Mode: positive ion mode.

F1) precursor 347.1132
[55.0550,4.5] [C4H7+]
[67.0548,5.9] [C5H7+]
[72.0817,5.4]
[79.0549,4.2] [C6H7+]
[81.0706,15.3] [C6H9+]
[91.0551,4.1] [C7H7+]
[93.0704,8.0] [C7H9+]
[95.0863,5.3] [C7H11+]
[97.0654,5.1] [C6H9O+]
[105.0709,5.0] [C8H9+]
[107.0499,34.9] [C7H7O+]
[107.0862,7.1] [C8H11+]
[108.0533,4.5]
[109.0653,8.0] [C7H9O+]
[109.1017,7.0] [C8H13+]
[121.1016,13.8] [C9H13+]
[123.1172,6.7]
[125.0602,6.6] [C7H9O2+]
[125.0968,5.2] [C8H13O+]
[133.1014,19.0] [C10H13+]
[137.0602,100.0] [C8H9O2+]
[138.0632,7.4]
[148.0615,4.0]
[149.0598,3.9]
[151.1121,18.1] [C10H15O+]
[167.1077,4.5] [C10H15O2+]
[168.0685,5.1]
[177.0546,8.2] [C10H9O3+]
[270.0562,5.5]
[275.1992,4.2]
[279.0661,7.3] [C17H11O4+ (CH8O3 lost)]
[311.0919,37.1]
[311.2210,4.7]
[329.1738,4.4]
[330.0787,4.9]
[347.1091,21.9]
What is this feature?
Likely formula C18H18O7 ([M+H]+, ion C18H19O7+). It comes off at 563 s.

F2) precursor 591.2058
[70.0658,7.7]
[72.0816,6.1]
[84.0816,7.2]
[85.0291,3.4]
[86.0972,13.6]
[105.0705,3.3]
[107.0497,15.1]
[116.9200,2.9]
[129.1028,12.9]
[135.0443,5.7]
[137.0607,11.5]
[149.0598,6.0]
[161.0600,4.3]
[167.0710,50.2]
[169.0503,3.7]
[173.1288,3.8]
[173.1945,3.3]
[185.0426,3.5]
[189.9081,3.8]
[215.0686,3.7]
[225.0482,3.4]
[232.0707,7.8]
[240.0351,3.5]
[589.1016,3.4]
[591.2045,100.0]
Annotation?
By mass alone: 169.0503 C8H9O4+, 137.0607 C8H9O2+, 129.1028 C6H13N2O+, 107.0497 C7H7O+, 105.0705 C8H9+, 86.0972 C5H12N+, 85.0291 C4H5O2+, 84.0816 C5H10N+, 72.0816 C4H10N+, 70.0658 C4H8N+. Often a marker: 86.0972 (leucine or isoleucine immonium), 70.0658 (proline immonium); isomers are possible. It comes off at 546 s.

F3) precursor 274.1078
[55.0552,13.0] [C4H7+]
[67.0551,55.7] [C5H7+]
[69.0707,18.4] [C5H9+]
[71.0501,12.6] [C4H7O+]
[79.0551,16.1] [C6H7+]
[81.0707,31.5] [C6H9+]
[83.0500,18.0] [C5H7O+]
[87.0449,13.0] [C4H7O2+]
[91.0550,26.3] [C7H7+]
[93.0707,29.5] [C7H9+]
[95.0863,100.0] [C7H11+]
[101.0605,57.4] [C5H9O2+]
[105.0706,23.4] [C8H9+]
[107.0862,19.0] [C8H11+]
[109.1018,34.4]
[111.0447,15.8] [C6H7O2+]
[113.0967,30.6]
[119.0862,44.5] [C9H11+]
[120.0662,14.9] [C4H10NO3+]
[121.1019,10.8] [C9H13+]
[129.0552,58.8] [C6H9O3+]
[131.0499,23.0] [C9H7O+]
[131.0859,9.9] [C10H11+]
[133.1019,24.4] [C10H13+]
[147.0656,27.1] [C6H11O4+]
[147.0808,9.3] [C10H11O+]
[147.1175,10.7]
[151.1123,11.4]
[159.1173,12.3] [C12H15+]
[161.1331,27.4]
[175.1487,43.0]
[185.1333,15.8]
[203.1438,41.2]
[221.1542,50.3]
[239.1652,37.1]
[274.1096,16.3] [precursor]
Identity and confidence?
Ion formula probably C15H16NO4+. It comes off at 537 s.

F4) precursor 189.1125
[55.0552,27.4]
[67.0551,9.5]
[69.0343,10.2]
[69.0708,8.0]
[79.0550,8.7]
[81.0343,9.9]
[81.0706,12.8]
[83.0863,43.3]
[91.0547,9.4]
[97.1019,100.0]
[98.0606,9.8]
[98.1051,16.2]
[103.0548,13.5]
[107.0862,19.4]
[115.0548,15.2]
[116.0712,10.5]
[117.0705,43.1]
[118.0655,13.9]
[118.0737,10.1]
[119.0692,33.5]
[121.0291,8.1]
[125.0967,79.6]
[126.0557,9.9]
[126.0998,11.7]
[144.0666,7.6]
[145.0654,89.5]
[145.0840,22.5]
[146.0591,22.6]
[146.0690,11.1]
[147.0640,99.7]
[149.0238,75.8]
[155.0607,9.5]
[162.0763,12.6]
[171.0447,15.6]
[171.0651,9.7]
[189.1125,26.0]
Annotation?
Ion formula C9H17O4+; adduct and structure open. It comes off at 547 s.

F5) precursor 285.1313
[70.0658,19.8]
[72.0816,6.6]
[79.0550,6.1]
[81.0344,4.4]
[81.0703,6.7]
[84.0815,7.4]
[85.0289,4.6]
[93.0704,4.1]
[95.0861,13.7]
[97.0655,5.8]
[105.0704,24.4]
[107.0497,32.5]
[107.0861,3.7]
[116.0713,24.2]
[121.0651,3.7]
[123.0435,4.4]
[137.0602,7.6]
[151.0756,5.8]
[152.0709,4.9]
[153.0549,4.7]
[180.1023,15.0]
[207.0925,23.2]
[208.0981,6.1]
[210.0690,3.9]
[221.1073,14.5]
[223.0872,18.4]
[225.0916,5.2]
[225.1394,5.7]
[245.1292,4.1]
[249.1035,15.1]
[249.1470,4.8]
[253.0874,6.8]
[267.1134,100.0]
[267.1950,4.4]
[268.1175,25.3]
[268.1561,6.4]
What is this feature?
By mass alone: 116.0713 C5H10NO2+, 107.0497 C7H7O+, 105.0704 C8H9+, 97.0655 C6H9O+, 95.0861 C7H11+, 84.0815 C5H10N+, 81.0703 C6H9+, 79.0550 C6H7+, 72.0816 C4H10N+, 70.0658 C4H8N+. Often a marker: 70.0658 (proline immonium); isomers are possible. It comes off at 548 s.

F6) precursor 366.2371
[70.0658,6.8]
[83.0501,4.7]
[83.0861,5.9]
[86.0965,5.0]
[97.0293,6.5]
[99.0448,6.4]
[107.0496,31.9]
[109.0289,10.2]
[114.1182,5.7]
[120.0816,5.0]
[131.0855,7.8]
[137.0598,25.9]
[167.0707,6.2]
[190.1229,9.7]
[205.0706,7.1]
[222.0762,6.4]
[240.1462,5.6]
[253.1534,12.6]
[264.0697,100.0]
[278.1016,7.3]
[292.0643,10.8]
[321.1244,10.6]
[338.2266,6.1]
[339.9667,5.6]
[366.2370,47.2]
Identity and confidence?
Ion formula C17H33N3NaO4+; adduct and structure open. This ion alone may not settle the call. It comes off at 563 s.

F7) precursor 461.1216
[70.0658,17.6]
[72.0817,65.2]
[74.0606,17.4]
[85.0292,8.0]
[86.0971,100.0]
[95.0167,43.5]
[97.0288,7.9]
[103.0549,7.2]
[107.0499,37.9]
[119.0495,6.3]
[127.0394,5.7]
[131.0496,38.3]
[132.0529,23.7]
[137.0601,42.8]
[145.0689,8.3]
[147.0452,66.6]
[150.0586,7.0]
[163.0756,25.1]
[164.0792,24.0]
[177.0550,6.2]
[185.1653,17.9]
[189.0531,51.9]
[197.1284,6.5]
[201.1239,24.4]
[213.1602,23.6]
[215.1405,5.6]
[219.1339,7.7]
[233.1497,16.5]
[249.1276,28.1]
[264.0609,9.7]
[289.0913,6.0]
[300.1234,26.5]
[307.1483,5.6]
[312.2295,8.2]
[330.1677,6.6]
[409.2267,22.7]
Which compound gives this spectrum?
By mass alone: 127.0394 C6H7O3+, 119.0495 C8H7O+, 107.0499 C7H7O+, 103.0549 C8H7+, 97.0288 C5H5O2+, 86.0971 C5H12N+, 85.0292 C4H5O2+, 74.0606 C3H8NO+, 72.0817 C4H10N+, 70.0658 C4H8N+. Often a marker: 86.0971 (leucine or isoleucine immonium), 70.0658 (proline immonium); isomers are possible. It comes off at 544 s.

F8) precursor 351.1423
[55.0551,3.1] [C4H7+]
[67.0549,3.4] [C5H7+]
[70.0659,4.1]
[72.0814,4.2]
[75.9921,2.9]
[81.0708,16.2] [C6H9+]
[83.0497,2.8] [C5H7O+]
[84.0450,2.6]
[85.0291,13.6] [C4H5O2+]
[86.0971,4.1]
[91.0549,14.0] [C7H7+]
[95.0861,14.9] [C7H11+]
[97.0289,2.7] [C5H5O2+]
[107.0498,40.5] [C7H7O+]
[109.1018,9.1] [C8H13+]
[111.0445,8.8] [C6H7O2+]
[111.1175,2.7] [C8H15+]
[127.0392,5.0] [C6H7O3+]
[129.1028,3.2]
[135.1169,5.0] [C10H15+]
[136.1206,3.0]
[137.0599,2.6] [C8H9O2+]
[137.1330,44.2] [C10H17+]
[137.9377,2.6]
[144.0818,7.1]
[153.1277,3.5] [C10H17O+]
[154.1311,9.6]
[155.1437,20.0] [C10H19O+]
[177.0338,17.6]
[179.0480,3.1]
[189.1135,2.9] [C9H17O4+]
[228.1038,4.0]
[246.1136,11.2]
[316.2301,2.8]
[333.1464,4.3]
[351.1430,100.0] [precursor]
Annotation?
Ion formula probably C16H24NaO7+. It comes off at 537 s.

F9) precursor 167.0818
[67.0551,10.7] [C5H7+]
[69.0708,12.3] [C5H9+ (C3H2N2O2 lost)]
[79.0551,22.3] [C6H7+ (C2H4N2O2 lost)]
[80.0502,11.5] [C5H6N+ (C3H5NO2 lost)]
[81.0343,9.3] [C5H5O+ (C3H6N2O lost)]
[81.0708,11.2] [C6H9+ (C2H2N2O2 lost)]
[84.9605,100.0]
[91.0549,9.8] [C7H7+ (CH4N2O2 lost)]
[93.0707,22.0] [C7H9+ (CH2N2O2 lost)]
[95.0863,8.2] [C7H11+ (CN2O2 lost)]
[98.0608,10.3] [C5H8NO+ (C3H3NO lost)]
[102.9709,39.8]
[107.0501,11.3] [C7H7O+ (CH4N2O lost)]
[107.0611,11.7] [C6H7N2+ (C2H4O2 lost)]
[107.0863,67.8]
[108.0452,32.7] [C6H6NO+ (C2H5NO lost)]
[108.0810,15.0] [C7H10N+ (CHNO2 lost)]
[109.0653,14.8] [C7H9O+ (CH2N2O lost)]
[120.9814,46.3]
[121.0650,8.9]
[121.0767,21.2] [C7H9N2+ (CH2O2 lost)]
[121.1018,26.9]
[122.0607,18.7] [C7H8NO+ (CH3NO lost)]
[123.0442,10.7] [C7H7O2+ (CH4N2 lost)]
[125.0710,18.2] [C6H9N2O+ (C2H2O lost)]
[126.0556,81.4] [C6H8NO2+ (C2H3N lost)]
[126.0919,34.0]
[127.0396,27.8]
[131.0860,8.4]
[140.0711,11.9] [C7H10NO2+ (HCN lost)]
[143.9971,8.1]
[149.0713,25.9] [C8H9N2O+ (H2O lost)]
[149.0968,20.8]
[150.0554,19.6] [C8H8NO2+ (NH3 lost)]
[150.0908,11.3]
[167.0820,39.4] [precursor]
What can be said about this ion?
Ion formula C8H11N2O2+; adduct and structure open. It comes off at 563 s.

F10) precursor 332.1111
[84.0814,2.8] [C5H10N+]
[85.0291,3.4] [C4H5O2+]
[91.0550,2.6] [C7H7+]
[93.0706,3.8] [C7H9+]
[95.0862,1.2]
[97.0294,1.1]
[97.1018,2.8] [C7H13+]
[98.9847,1.3]
[107.0501,4.4] [C7H7O+]
[107.0862,2.9] [C8H11+]
[109.0275,4.5] [C4H6NaO2+]
[110.0601,0.9]
[125.0967,1.0]
[126.0532,30.7] [C4H9NNaO2+]
[127.0393,3.0] [C6H7O3+]
[135.1174,6.3] [C10H15+]
[137.0605,4.7] [C8H9O2+]
[145.0497,1.4] [C6H9O4+]
[167.0709,3.1] [C9H11O3+]
[189.1130,3.2] [C9H17O4+]
[201.0529,1.3] [C10H10NaO3+]
[209.0930,1.1]
[315.1507,1.2]
[332.1115,100.0] [precursor]
What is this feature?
Ion formula probably C15H19NNaO6+. It comes off at 540 s.

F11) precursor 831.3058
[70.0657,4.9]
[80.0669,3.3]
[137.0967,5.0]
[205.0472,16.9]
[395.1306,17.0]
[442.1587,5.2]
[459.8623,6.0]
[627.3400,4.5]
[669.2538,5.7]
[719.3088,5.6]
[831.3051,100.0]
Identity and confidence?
Losses from the precursor: C6H10O5 to 669.2538. By mass alone: 137.0967 C9H13O+, 70.0657 C4H8N+. Often a marker: 70.0657 (proline immonium); isomers are possible. It comes off at 545 s.

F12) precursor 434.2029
[60.0454,54.6] [C2H6NO+]
[67.0552,10.2] [C5H7+]
[69.0708,9.0] [C5H9+]
[79.0549,8.1] [C6H7+]
[81.0707,13.4] [C6H9+]
[83.0862,7.9] [C6H11+]
[84.0817,9.5] [C5H10N+]
[85.0291,7.8] [C4H5O2+]
[88.0401,17.7] [C3H6NO2+]
[91.0548,6.2] [C7H7+]
[93.0707,15.0] [C7H9+]
[95.0499,6.3] [C6H7O+]
[95.0863,10.4] [C7H11+]
[105.0706,10.0] [C8H9+]
[106.0506,100.0] [C3H8NO3+]
[107.0494,9.6] [C7H7O+]
[107.0862,12.3] [C8H11+]
[109.1018,6.4] [C8H13+]
[116.0713,7.7] [C5H10NO2+]
[119.0862,7.3] [C9H11+]
[121.1019,7.2] [C9H13+]
[125.0967,25.2] [C8H13O+]
[127.0394,7.8] [C6H7O3+]
[131.0860,7.7] [C10H11+]
[133.1017,7.0] [C10H13+]
[145.1018,6.2] [C11H13+]
[181.0500,11.6] [C9H9O4+]
[255.1031,7.5] [C16H15O3+]
[275.2016,21.3] [C18H27O2+]
[293.2125,8.9] [C18H29O3+]
[362.2322,9.9]
[380.2443,54.5]
[381.2483,10.6]
[398.2555,31.1]
[416.2659,21.7]
[417.1590,6.2]
What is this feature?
Ion formula probably C19H32NO10+. It comes off at 564 s.

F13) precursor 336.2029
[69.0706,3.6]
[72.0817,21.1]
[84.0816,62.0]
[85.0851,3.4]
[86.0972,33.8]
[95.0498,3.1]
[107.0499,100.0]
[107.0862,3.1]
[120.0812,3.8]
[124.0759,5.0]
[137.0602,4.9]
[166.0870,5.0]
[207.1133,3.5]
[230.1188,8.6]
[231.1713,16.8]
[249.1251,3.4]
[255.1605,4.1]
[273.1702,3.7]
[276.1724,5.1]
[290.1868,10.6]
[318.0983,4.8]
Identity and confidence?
Formula candidates: C15H30NO7+, score 0.31. By mass alone: 124.0759 C7H10NO+, 107.0499 C7H7O+, 86.0972 C5H12N+, 84.0816 C5H10N+, 72.0817 C4H10N+. Often a marker: 86.0972 (leucine or isoleucine immonium), 84.0816 (lysine or pipecolate immonium); isomers are possible. It comes off at 536 s.

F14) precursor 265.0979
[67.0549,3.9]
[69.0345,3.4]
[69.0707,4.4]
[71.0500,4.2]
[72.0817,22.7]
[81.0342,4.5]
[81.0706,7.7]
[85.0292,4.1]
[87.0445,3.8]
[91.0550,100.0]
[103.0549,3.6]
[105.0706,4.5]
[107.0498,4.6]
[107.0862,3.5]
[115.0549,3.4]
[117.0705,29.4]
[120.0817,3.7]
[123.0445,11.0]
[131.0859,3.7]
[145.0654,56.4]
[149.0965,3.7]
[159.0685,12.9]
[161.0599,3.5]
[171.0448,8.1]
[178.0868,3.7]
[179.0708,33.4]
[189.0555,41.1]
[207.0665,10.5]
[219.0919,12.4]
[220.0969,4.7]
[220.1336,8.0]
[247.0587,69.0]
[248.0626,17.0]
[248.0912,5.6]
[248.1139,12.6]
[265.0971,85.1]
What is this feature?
Ion formula probably C16H13N2O2+. It comes off at 536 s.

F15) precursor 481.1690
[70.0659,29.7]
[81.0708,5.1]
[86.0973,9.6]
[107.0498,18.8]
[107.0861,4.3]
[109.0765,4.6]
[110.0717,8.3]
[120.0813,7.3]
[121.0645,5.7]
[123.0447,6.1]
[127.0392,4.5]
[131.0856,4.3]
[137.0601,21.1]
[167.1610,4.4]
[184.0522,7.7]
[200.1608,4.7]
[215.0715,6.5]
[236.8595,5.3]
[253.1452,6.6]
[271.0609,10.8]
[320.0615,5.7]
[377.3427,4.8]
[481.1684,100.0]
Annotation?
By mass alone: 127.0392 C6H7O3+, 123.0447 C7H7O2+, 120.0813 C8H10N+, 110.0717 C5H8N3+, 109.0765 C6H9N2+, 107.0861 C8H11+, 107.0498 C7H7O+, 86.0973 C5H12N+, 81.0708 C6H9+, 70.0659 C4H8N+. Often a marker: 120.0813 (phenylalanine immonium), 110.0717 (histidine immonium), 86.0973 (leucine or isoleucine immonium); isomers are possible. It comes off at 563 s.

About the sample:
Source: Cyrtopodium glutiniferum
MS platform: Q Exactive Plus
Preparation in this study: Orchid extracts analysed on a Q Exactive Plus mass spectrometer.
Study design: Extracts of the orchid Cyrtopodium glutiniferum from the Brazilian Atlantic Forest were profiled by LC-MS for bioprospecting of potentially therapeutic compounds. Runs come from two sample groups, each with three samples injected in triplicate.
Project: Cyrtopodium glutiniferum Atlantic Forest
